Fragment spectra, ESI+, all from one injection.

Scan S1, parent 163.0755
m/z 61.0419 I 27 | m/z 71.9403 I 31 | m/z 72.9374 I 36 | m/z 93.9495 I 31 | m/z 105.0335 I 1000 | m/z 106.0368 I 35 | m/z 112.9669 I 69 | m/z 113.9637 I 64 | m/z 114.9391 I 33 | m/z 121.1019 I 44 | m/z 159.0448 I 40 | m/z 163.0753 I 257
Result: Ion C10H11O2+, likely [M+H]+ of C10H10O2; structure open. Confidence 0.82. Elutes at 3.5 min.
Chance of each structure for C10H10O2 [M+H]+: 0.20 1-hexa-1,3,5-triynoxybutan-2-ol, C#CC#CC#COCC(O)CC; 0.16 1-(7-methoxycyclohepta-1,3,4,6-tetraen-1-yl)ethanone, COC1=CC=C=CC=C1C(C)=O; 0.12 Allyl benzoate, C=CCOC(=O)c1ccccc1; 0.52 not listed
Peak assignments: 105.0335 = C7H5O+; 163.0753 = C10H11O2+ (precursor)

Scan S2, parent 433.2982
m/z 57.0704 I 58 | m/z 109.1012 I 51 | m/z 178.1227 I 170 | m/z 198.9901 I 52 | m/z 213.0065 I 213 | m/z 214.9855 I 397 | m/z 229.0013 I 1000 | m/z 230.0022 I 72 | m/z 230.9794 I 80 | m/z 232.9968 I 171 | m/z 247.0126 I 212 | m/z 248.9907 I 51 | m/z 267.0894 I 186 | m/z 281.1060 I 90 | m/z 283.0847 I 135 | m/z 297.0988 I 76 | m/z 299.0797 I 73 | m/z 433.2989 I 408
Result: Small ions: 109.1012 C8H13+, 57.0704 C4H9+. Elutes at 3.0 min.

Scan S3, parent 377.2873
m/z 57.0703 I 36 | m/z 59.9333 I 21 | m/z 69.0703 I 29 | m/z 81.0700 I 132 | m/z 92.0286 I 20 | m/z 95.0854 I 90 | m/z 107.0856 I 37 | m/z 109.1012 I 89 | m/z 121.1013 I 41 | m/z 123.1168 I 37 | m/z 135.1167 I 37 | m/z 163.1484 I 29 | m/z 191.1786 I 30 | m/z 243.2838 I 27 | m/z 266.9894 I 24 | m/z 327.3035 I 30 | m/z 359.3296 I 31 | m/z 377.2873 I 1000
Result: Small ions: 163.1484 C12H19+, 135.1167 C10H15+, 123.1168 C9H15+, 121.1013 C9H13+, 109.1012 C8H13+, 107.0856 C8H11+, 95.0854 C7H11+, 81.0700 C6H9+, 69.0703 C5H9+, 57.0703 C4H9+. Candidate ion formulas, none certain: C24H41OS+ (82% of fragment height). Elutes at 3.0 min.

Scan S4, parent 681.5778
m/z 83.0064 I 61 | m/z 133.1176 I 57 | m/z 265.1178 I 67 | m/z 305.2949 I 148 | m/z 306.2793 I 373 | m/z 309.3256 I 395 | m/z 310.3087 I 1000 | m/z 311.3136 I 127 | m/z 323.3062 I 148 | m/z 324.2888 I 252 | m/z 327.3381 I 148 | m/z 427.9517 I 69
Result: Ion C40H77N2O6+, likely [M+H]+ of C40H76N2O6; structure open. Confidence 0.74. Elutes at 3.5 min.
Peak assignments: 265.1178 = C13H17N2O4+; 305.2949 = C20H37N2+; 306.2793 = C20H36NO+; 309.3256 = C20H41N2+; 323.3062 = C20H39N2O+; 324.2888 = C20H38NO2+; 327.3381 = C20H43N2O+

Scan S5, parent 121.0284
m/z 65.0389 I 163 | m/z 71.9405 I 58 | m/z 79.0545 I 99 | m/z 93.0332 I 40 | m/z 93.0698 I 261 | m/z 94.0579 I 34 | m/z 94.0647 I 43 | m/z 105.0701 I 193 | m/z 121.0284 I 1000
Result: The ion is C7H5O2+. Elutes at 3.0 min.

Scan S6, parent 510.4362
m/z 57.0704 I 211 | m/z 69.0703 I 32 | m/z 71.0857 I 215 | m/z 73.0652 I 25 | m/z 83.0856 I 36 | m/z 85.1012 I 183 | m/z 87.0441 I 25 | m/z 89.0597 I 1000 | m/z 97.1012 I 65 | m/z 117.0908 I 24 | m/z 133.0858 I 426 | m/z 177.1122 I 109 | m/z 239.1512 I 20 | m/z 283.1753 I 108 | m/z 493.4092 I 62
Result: [M+NH4]+ of C27H56O7; a weak lead is CCCCCCCCCCCCCCCOCCOCCOCCOCCOCCOCCO or something close to it. Class: Organooxygen compounds. Confidence 0.65. Elutes at 2.9 min.
Chance of each structure for C27H56O7 [M+NH4]+: 0.65 CCCCCCCCCCCCCCCOCCOCCOCCOCCOCCOCCO; 0.35 not listed
Peak assignments: 57.0704 = C4H9+; 71.0857 = C5H11+; 85.1012 = C6H13+; 97.1012 = C7H13+; 283.1753 = C12H27O7+; 493.4092 = C27H57O7+

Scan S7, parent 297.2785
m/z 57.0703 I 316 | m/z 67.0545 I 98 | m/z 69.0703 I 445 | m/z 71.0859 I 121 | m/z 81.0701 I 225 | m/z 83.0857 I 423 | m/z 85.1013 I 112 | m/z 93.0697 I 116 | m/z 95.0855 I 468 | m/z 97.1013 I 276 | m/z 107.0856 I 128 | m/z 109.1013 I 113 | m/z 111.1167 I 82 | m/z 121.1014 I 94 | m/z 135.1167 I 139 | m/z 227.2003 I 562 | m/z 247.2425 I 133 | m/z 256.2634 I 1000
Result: The ion is C19H37O2+. Class: Fatty Acyls. Confidence 1.00. Elutes at 2.9 min.
Peak assignments: 57.0703 = C4H9+; 67.0545 = C5H7+; 69.0703 = C5H9+; 71.0859 = C5H11+; 81.0701 = C6H9+; 83.0857 = C6H11+; 85.1013 = C6H13+; 93.0697 = C7H9+; 95.0855 = C7H11+; 97.1013 = C7H13+; 107.0856 = C8H11+; 109.1013 = C8H13+; 111.1167 = C8H15+; 121.1014 = C9H13+; 135.1167 = C10H15+; 227.2003 = C14H27O2+; 247.2425 = C18H31+

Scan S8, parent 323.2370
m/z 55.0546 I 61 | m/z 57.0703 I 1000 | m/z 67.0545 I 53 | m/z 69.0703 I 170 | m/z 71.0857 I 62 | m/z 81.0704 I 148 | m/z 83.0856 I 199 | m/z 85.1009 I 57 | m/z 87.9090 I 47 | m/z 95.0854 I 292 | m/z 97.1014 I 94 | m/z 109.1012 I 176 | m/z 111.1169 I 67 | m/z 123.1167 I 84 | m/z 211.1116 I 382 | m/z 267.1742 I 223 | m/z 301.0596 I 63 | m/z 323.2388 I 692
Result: Neutral losses: C4H8 to 267.1742. Candidate ion formulas, none certain: C23H31O+ (91% of fragment height). If C23H31O+: fragment formulas: 267.1742 C19H23O+, 211.1116 C15H15O+, 123.1167 C9H15+, 111.1169 C8H15+, 109.1012 C8H13+, 97.1014 C7H13+, 95.0854 C7H11+, 85.1009 C6H13+, 83.0856 C6H11+, 81.0704 C6H9+, 71.0857 C5H11+, 69.0703 C5H9+, 67.0545 C5H7+, 57.0703 C4H9+, 55.0546 C4H7+. Elutes at 2.9 min.

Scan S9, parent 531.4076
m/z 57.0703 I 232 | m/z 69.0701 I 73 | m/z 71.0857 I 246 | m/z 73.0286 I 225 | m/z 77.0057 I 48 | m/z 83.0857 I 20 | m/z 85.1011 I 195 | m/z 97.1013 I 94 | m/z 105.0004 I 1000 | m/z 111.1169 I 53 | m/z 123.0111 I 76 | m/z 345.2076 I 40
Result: Likely CCCCCCCCCCCCOC(=O)CCSCCC(=O)OCCCCCCC(O)CCCCC or a close isomer (C30H58O5S, [M+H]+). Class: Carboxylic acids and derivatives. Confidence 0.87. Elutes at 3.3 min.
Chance of each structure for C30H58O5S [M+H]+: 0.30 Didodecyl 3,3'-sulphinylbispropionate, CCCCCCCCCCCCOC(=O)CC[S+]([O-])CCC(=O)OCCCCCCCCCCCC; 0.05 CCCCCCCCCCCCOC(=O)CCSCCC(=O)OCCCCCCC(O)CCCCC; 0.04 CCCCCCCCCCCCOC(=O)CCSCC(O)C(=O)OCCCCCCCCCCCC; 0.03 CC(C)CCCCCCCCCOC(=O)CC[S+]([O-])CCC(=O)OCCCCCCCCCC(C)C (in silico); 0.03 CCCCCCCCCCCCOC(=O)CCSCCC(=O)OCCCCCCCCCCCCO (in silico); 0.55 not listed
Peak assignments: 57.0703 = C4H9+; 69.0701 = C5H9+; 71.0857 = C5H11+; 73.0286 = C3H5O2+; 77.0057 = C2H5OS+; 85.1011 = C6H13+; 97.1013 = C7H13+; 105.0004 = C3H5O2S+; 111.1169 = C8H15+; 123.0111 = C3H7O3S+

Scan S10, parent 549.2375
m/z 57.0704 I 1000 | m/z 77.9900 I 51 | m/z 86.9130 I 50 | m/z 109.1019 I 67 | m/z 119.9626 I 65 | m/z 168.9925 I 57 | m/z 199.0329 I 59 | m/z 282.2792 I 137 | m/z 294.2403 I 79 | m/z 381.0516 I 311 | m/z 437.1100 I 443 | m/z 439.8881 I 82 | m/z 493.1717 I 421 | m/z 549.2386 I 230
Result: Small ions: 109.1019 C8H13+, 57.0704 C4H9+. Elutes at 2.9 min.

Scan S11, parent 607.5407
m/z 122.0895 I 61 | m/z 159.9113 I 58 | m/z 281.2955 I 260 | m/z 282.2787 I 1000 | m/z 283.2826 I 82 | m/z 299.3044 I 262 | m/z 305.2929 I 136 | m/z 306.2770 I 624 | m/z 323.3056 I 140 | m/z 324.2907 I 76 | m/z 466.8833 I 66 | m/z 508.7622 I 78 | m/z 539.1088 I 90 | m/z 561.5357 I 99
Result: Ion C37H71N2O4+, likely [M+H]+ of C37H70N2O4; structure open. Confidence 0.71. Elutes at 3.2 min.
Peak assignments: 281.2955 = C18H37N2+; 282.2787 = C18H36NO+; 299.3044 = C18H39N2O+; 323.3056 = C20H39N2O+; 324.2907 = C20H38NO2+; 561.5357 = C36H69N2O2+

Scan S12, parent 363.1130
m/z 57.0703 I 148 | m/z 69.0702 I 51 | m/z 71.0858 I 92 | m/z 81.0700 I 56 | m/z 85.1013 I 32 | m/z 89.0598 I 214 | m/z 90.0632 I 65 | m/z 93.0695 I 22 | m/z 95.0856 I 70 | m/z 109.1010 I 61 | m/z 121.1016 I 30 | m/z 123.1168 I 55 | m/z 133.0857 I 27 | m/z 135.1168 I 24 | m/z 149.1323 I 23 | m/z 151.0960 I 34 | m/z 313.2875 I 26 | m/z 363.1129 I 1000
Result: Candidate ion formulas, none certain: C11H23O13+ (84% of fragment height). If right, neutral C11H22O13, [M+H]+. If C11H23O13+: fragments: 151.0960 C6H15O4+, 133.0857 C6H13O3+, 121.1016 C9H13+, 109.1010 C8H13+, 95.0856 C7H11+, 93.0695 C7H9+, 89.0598 C4H9O2+, 85.1013 C6H13+, 81.0700 C6H9+, 71.0858 C5H11+, 69.0702 C5H9+, 57.0703 C4H9+. Elutes at 2.9 min.

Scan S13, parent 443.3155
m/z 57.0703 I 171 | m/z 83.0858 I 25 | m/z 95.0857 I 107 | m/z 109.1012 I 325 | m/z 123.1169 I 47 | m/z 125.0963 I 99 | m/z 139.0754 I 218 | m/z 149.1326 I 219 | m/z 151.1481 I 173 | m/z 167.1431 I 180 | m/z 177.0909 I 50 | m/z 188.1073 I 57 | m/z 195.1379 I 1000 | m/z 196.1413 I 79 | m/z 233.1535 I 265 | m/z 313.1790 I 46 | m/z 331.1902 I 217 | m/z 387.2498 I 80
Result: Candidate ion formulas, none certain: C28H43O4+ (87% of fragment height). If C28H43O4+: main product ions: 331.1902 C20H27O4+, 313.1790 C20H25O3+, 233.1535 C15H21O2+, 195.1379 C12H19O2+, 177.0909 C11H13O2+, 167.1431 C11H19O+, 151.1481 C11H19+, 149.1326 C11H17+, 139.0754 C8H11O2+, 125.0963 C8H13O+, 123.1169 C9H15+, 109.1012 C8H13+, 95.0857 C7H11+, 57.0703 C4H9+. Elutes at 2.9 min.

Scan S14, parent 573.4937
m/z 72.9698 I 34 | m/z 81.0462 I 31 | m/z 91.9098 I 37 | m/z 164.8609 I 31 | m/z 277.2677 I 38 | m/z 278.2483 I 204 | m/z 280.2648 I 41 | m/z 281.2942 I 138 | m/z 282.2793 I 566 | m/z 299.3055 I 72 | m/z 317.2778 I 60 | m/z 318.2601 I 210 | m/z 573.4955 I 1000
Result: Ion formula probably C34H66N2NaO3+. This ion alone may not settle the call. Confidence 0.63. Elutes at 3.3 min.
Peak assignments: 278.2483 = C18H32NO+; 280.2648 = C18H34NO+; 281.2942 = C18H37N2+; 282.2793 = C18H36NO+; 299.3055 = C18H39N2O+; 573.4955 = C34H66N2NaO3+ (precursor)

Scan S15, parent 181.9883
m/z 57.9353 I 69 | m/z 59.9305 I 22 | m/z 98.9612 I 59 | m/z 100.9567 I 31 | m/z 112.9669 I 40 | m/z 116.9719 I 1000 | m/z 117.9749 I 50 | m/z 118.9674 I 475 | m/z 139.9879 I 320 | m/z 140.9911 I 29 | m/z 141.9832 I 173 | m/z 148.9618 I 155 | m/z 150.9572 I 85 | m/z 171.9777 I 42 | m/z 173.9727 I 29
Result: Reads as inorganic or metal-containing ion. Confidence 0.80. Elutes at 3.5 min.

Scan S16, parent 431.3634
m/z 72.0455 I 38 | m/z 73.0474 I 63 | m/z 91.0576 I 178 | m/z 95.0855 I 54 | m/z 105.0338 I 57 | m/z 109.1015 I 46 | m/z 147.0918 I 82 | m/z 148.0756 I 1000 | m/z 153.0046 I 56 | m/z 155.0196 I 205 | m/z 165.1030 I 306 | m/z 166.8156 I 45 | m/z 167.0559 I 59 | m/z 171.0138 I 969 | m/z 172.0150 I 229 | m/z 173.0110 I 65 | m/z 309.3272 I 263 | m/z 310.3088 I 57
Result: Small ions: 147.0918 C9H11N2+, 95.0855 C7H11+. Elutes at 3.0 min.

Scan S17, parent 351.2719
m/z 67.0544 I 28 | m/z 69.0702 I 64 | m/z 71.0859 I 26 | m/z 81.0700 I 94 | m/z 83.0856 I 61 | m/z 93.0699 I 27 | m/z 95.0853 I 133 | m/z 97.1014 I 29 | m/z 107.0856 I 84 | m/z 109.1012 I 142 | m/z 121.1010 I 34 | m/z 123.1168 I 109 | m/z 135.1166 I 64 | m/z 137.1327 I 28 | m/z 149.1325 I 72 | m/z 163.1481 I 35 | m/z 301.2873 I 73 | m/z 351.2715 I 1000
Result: Small ions: 163.1481 C12H19+, 149.1325 C11H17+, 137.1327 C10H17+, 135.1166 C10H15+, 123.1168 C9H15+, 121.1010 C9H13+, 109.1012 C8H13+, 107.0856 C8H11+, 97.1014 C7H13+, 95.0853 C7H11+, 93.0699 C7H9+, 83.0856 C6H11+, 81.0700 C6H9+, 71.0859 C5H11+, 69.0702 C5H9+, 67.0544 C5H7+. Candidate ion formulas, none certain: C22H39OS+ (94% of fragment height). Elutes at 2.9 min.

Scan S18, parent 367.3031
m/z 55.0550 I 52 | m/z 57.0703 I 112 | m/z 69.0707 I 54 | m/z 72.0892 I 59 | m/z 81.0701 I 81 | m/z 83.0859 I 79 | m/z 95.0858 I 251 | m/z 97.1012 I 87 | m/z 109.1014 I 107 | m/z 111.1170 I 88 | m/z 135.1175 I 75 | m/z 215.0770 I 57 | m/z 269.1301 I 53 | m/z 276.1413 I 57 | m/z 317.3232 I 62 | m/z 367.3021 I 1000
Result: Small ions: 135.1175 C10H15+, 111.1170 C8H15+, 109.1014 C8H13+, 97.1012 C7H13+, 95.0858 C7H11+, 83.0859 C6H11+, 81.0701 C6H9+, 57.0703 C4H9+. Candidate ion formulas, none certain: C23H43OS+ (61% of fragment height). Elutes at 3.1 min.

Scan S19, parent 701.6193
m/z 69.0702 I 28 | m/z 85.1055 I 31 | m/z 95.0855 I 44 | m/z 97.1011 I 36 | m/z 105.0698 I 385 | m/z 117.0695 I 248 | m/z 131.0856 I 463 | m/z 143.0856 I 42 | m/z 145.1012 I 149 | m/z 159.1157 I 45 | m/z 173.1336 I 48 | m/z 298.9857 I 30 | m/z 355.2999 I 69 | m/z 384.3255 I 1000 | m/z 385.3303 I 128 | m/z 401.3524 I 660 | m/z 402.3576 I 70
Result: [M+H]+ of C44H80N2O4; a weak lead is CCCCCCC(O)CCCCCCCCCCC(=O)NCc1cccc(CNC(=O)CCCCCCCCCCC(O)CCCCCC)c1 or something close to it. Class: Fatty Acyls. Confidence 0.52. Elutes at 3.0 min.
Chance of each structure for C44H80N2O4 [M+H]+: 0.52 CCCCCCC(O)CCCCCCCCCCC(=O)NCc1cccc(CNC(=O)CCCCCCCCCCC(O)CCCCCC)c1; 0.48 not listed
Peak assignments: 95.0855 = C7H11+; 105.0698 = C8H9+; 117.0695 = C9H9+; 131.0856 = C10H11+; 143.0856 = C11H11+; 145.1012 = C11H13+; 355.2999 = C25H39O+; 384.3255 = C26H42NO+; 401.3524 = C26H45N2O+

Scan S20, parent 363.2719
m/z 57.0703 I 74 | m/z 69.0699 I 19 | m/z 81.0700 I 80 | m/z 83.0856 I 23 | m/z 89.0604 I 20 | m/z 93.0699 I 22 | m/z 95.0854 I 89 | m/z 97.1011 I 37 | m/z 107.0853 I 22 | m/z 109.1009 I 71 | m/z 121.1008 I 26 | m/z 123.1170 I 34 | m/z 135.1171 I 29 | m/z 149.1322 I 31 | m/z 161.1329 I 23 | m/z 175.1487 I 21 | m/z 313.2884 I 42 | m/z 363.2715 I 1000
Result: Small ions: 161.1329 C12H17+, 149.1322 C11H17+, 135.1171 C10H15+, 123.1170 C9H15+, 121.1008 C9H13+, 109.1009 C8H13+, 107.0853 C8H11+, 97.1011 C7H13+, 95.0854 C7H11+, 93.0699 C7H9+, 89.0604 C4H9O2+, 83.0856 C6H11+, 81.0700 C6H9+, 69.0699 C5H9+, 57.0703 C4H9+. Candidate ion formulas, none certain: C23H39OS+ (92% of fragment height). Elutes at 2.9 min.

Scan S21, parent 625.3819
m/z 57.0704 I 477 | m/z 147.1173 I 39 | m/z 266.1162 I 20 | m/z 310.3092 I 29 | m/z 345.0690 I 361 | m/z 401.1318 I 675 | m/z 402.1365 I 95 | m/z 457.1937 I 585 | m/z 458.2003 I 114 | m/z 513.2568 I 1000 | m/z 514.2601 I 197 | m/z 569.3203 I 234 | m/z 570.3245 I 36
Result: Neutral losses: C4H8 to 569.3203. Small ions: 57.0704 C4H9+. Elutes at 3.5 min.

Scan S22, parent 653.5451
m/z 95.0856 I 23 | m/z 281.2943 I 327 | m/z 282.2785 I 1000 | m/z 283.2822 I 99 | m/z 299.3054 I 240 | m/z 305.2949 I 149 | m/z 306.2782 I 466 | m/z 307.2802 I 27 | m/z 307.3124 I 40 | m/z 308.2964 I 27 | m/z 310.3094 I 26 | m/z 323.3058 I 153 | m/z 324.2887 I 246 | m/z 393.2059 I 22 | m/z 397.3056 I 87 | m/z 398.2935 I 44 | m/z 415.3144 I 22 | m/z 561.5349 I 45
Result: Ion C38H73N2O6+, likely [M+H]+ of C38H72N2O6; structure open. Confidence 0.75. Elutes at 3.2 min.
Peak assignments: 281.2943 = C18H37N2+; 282.2785 = C18H36NO+; 299.3054 = C18H39N2O+; 305.2949 = C20H37N2+; 306.2782 = C20H36NO+; 323.3058 = C20H39N2O+; 324.2887 = C20H38NO2+; 397.3056 = C22H41N2O4+; 561.5349 = C36H69N2O2+

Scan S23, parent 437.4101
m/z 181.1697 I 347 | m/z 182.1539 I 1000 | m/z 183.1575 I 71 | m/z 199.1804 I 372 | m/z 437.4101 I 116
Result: Candidate ion formulas, none certain: C27H53N2O2+ (86% of fragment height). If right, neutral C27H52N2O2, [M+H]+. If C27H53N2O2+: assigned ions: 199.1804 C11H23N2O+, 182.1539 C11H20NO+, 181.1697 C11H21N2+. Elutes at 3.1 min.

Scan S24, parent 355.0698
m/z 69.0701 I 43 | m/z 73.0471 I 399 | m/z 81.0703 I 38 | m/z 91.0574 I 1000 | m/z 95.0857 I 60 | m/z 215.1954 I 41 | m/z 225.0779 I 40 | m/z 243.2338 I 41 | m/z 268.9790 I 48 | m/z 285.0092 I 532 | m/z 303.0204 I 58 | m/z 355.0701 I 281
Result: Reads as siloxane background ion. Confidence 0.95. Elutes at 3.1 min.

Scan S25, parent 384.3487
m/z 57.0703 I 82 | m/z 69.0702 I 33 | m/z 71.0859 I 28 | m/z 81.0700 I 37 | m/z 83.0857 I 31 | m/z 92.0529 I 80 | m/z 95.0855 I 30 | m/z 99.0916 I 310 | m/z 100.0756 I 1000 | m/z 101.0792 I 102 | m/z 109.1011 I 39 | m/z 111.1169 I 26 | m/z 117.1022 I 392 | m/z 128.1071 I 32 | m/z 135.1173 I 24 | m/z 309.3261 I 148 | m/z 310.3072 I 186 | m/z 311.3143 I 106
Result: Ion formula probably C23H46NO3+. Elutes at 2.9 min.

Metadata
MS platform: Q Exactive
Study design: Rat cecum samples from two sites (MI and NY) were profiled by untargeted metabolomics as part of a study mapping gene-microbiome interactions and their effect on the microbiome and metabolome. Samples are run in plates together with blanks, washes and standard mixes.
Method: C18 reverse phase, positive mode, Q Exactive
Run type: blank
Project: CMI - SEED - Cecum Metabolomics
